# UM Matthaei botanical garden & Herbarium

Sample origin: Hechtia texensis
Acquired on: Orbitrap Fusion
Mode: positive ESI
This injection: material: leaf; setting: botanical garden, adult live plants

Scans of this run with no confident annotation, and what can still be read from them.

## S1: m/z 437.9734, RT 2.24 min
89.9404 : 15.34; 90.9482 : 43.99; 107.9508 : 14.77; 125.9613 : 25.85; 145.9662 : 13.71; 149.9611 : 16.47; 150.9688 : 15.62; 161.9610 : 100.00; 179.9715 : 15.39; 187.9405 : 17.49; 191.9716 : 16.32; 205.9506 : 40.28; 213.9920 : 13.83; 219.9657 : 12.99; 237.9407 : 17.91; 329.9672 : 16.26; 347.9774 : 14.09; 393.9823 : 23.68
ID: Reads as inorganic or metal-containing ion.

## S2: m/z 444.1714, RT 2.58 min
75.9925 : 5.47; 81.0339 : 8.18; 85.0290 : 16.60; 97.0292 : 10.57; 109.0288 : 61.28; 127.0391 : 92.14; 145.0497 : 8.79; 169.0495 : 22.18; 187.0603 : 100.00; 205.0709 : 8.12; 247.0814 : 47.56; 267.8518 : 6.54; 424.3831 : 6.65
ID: Tentatively CC(=O)OCC1OC(OC2C(COC(C)=O)OC(O)C(O)C2O)C(O)C(O)C1O or a related isomer (C16H26O13, [M+NH4]+). Likely class: Organooxygen compounds.
Annotated peaks: 81.0339: C5H5O+; 85.0290: C4H5O2+; 97.0292: C5H5O2+; 109.0288: C6H5O2+; 127.0391: C6H7O3+; 145.0497: C6H9O4+; 169.0495: C8H9O4+; 187.0603: C8H11O5+; 205.0709: C8H13O6+; 247.0814: C10H15O7+

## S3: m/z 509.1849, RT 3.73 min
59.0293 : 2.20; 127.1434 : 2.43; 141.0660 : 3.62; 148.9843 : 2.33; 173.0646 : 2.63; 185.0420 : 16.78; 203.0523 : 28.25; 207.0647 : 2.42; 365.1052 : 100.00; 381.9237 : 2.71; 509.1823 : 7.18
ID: Tentative composition C19H34NaO14+.
Possible structures for C19H34O14 [M+Na]+ (probability): 0.11 CC1C(OC2C(OC3C(CO)OC(O)C(O)C3O)OC(CO)C(O)C2O)CC(O)C(O)C1O; 0.05 CC1CC(CO)OC(OC2C(CO)OC(OC3C(CO)OC(O)C(O)C3O)C(O)C2O)C1O; 0.84 none of these
Annotated peaks: 185.0420: C6H10NaO5+; 203.0523: C6H12NaO6+; 365.1052: C12H22NaO11+; 509.1823: precursor

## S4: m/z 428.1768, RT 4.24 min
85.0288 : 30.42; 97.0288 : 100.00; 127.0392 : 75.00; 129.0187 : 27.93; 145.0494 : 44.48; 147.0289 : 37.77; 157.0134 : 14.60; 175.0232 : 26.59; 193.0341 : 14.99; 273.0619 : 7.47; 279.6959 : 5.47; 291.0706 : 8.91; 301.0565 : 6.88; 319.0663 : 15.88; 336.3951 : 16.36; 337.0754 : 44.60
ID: Tentative composition C16H30NO12+.
Annotated peaks: 85.0288: C4H5O2+; 97.0288: C5H5O2+; 127.0392: C6H7O3+; 129.0187: C5H5O4+; 145.0494: C6H9O4+; 147.0289: C5H7O5+; 157.0134: C6H5O5+; 175.0232: C6H7O6+; 193.0341: C6H9O7+

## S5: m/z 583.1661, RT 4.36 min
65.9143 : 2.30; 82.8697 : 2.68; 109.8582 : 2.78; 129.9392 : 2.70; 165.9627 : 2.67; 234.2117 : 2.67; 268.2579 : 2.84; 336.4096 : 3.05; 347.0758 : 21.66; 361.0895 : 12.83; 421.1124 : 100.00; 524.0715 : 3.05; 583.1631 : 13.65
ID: Ion C26H31O15+, likely [M+H]+ of C26H30O15; structure open. This scan alone may not settle the call.
Annotated peaks: 347.0758: C17H15O8+; 421.1124: C20H21O10+; 583.1631: precursor

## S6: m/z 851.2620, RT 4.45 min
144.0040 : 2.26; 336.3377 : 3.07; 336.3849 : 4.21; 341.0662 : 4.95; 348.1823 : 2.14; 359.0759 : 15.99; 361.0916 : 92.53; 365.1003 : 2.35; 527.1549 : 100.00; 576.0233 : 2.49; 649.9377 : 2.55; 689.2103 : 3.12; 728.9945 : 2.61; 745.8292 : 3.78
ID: Ion C39H47O21+, likely [M+H]+ of C39H46O21; structure open. Likely class: Flavonoids. This scan alone may not settle the call.
Annotated peaks: 341.0662: C18H13O7+; 359.0759: C18H15O8+; 361.0916: C18H17O8+; 527.1549: C27H27O11+

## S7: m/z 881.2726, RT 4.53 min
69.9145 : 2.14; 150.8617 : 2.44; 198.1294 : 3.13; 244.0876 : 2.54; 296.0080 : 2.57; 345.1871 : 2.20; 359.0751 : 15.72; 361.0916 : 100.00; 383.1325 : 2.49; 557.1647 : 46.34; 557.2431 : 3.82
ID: Ion C40H49O22+, likely [M+H]+ of C40H48O22; structure open.
Annotated peaks: 359.0751: C18H15O8+; 361.0916: C18H17O8+; 557.1647: C28H29O12+

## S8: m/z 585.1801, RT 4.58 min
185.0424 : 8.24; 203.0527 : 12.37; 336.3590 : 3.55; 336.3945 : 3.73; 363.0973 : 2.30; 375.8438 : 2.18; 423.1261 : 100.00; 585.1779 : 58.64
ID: Likely Glomeratose A, COc1cc(C=CC(=O)OC2C(O)C(CO)OC2(CO)OC2OC(CO)C(O)C(O)C2O)cc(OC)c1OC or a close isomer (C24H34O15, [M+Na]+).
Possible structures for C24H34O15 [M+Na]+ (probability): 0.23 Glomeratose A, COc1cc(C=CC(=O)OC2C(O)C(CO)OC2(CO)OC2OC(CO)C(O)C(O)C2O)cc(OC)c1OC; 0.03 COc1cc(C=CC(=O)OCC2OC(OC3(CO)OC(CO)C(O)C3O)C(O)C(O)C2O)cc(OC)c1OC; 0.74 none of these
Annotated peaks: 185.0424: C6H10NaO5+; 203.0527: C6H12NaO6+; 423.1261: C18H24NaO10+; 585.1779: precursor

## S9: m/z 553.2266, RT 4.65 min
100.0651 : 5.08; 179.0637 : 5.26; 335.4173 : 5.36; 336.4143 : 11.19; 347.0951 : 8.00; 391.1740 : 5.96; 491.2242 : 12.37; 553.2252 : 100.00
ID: Ion formula C25H38NaO12+; adduct and structure open. This scan alone may not settle the call.

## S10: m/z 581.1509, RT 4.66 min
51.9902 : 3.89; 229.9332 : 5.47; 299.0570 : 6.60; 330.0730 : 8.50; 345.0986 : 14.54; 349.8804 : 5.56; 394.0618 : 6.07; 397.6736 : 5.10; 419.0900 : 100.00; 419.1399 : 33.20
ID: Tentative composition C26H29O15+. Much of the strong signal is not assigned to this ion.

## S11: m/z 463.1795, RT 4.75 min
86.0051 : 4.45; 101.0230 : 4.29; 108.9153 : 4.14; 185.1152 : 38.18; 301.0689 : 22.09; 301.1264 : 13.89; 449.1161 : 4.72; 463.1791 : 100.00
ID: Ion C18H32NaO12+, likely [M+Na]+ of C18H32O12; structure open. This scan alone may not settle the call.
Annotated peaks: 101.0230: C4H5O3+; 185.1152: C8H18NaO3+; 301.1264: C12H22NaO7+; 463.1791: precursor

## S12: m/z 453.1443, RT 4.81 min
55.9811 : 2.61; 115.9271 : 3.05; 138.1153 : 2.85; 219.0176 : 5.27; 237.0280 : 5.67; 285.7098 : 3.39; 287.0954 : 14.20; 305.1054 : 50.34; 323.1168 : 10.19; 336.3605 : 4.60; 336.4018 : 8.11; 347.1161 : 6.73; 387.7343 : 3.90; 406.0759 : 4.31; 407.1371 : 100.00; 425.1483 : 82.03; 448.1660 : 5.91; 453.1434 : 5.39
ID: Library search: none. Candidate ion formulas, none certain: C19H25N4O7S+, score 0.43. Mass differences fit CO to 425.1483.

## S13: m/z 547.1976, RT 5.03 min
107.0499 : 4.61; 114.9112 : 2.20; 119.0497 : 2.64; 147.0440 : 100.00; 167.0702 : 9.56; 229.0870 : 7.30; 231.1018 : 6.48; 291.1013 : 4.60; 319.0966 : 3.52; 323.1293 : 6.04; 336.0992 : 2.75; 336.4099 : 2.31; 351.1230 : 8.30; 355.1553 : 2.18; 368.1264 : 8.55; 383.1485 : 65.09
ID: Ion C31H31O9+, likely [M+H]+ of C31H30O9; structure open.
Annotated peaks: 107.0499: C7H7O+; 147.0440: C9H7O2+; 167.0702: C9H11O3+; 229.0870: C14H13O3+; 231.1018: C14H15O3+; 291.1013: C19H15O3+; 323.1293: C20H19O4+; 351.1230: C21H19O5+; 383.1485: C22H23O6+

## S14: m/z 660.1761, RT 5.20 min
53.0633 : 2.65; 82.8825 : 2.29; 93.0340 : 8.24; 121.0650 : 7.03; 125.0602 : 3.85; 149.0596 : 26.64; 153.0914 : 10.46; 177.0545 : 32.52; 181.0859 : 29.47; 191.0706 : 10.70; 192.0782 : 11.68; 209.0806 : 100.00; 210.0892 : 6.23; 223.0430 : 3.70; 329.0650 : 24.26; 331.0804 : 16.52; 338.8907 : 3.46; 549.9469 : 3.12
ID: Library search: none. Candidate ion formulas, none certain: C27H34NO18+, score 0.86. The first would be C27H30O18 as [M+NH4]+. If C27H34NO18+: peaks explained: 331.0804 C17H15O7+, 329.0650 C17H13O7+, 209.0806 C11H13O4+, 191.0706 C11H11O3+, 181.0859 C10H13O3+, 177.0545 C10H9O3+, 153.0914 C9H13O2+, 149.0596 C9H9O2+, 121.0650 C8H9O+, 93.0340 C6H5O+.

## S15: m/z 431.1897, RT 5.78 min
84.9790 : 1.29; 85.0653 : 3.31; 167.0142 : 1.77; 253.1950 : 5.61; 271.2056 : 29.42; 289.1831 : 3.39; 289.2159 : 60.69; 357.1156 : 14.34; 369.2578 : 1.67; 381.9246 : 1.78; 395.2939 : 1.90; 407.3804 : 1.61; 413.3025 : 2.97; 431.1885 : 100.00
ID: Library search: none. Candidate ion formulas, none certain: C24H31O5S+, score 0.34. Small ions: 85.0653 C5H9O+.

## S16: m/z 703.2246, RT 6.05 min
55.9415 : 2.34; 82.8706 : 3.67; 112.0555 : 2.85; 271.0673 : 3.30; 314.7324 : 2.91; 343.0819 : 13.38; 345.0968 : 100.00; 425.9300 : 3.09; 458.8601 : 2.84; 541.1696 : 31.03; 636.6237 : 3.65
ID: Ion C34H39O16+, likely [M+H]+ of C34H38O16; structure open. Likely class: Flavonoids.
Annotated peaks: 343.0819: C18H15O7+; 345.0968: C18H17O7+; 541.1696: C28H29O11+

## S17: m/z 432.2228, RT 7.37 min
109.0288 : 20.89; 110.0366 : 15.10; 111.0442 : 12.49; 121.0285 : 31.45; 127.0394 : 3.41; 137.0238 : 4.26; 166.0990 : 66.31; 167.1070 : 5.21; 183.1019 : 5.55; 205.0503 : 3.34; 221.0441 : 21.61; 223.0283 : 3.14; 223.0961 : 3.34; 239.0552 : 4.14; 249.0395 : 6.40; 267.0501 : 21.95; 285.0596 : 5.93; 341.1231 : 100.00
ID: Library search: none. No confident formula. Small ions: 111.0442 C6H7O2+, 109.0288 C6H5O2+.
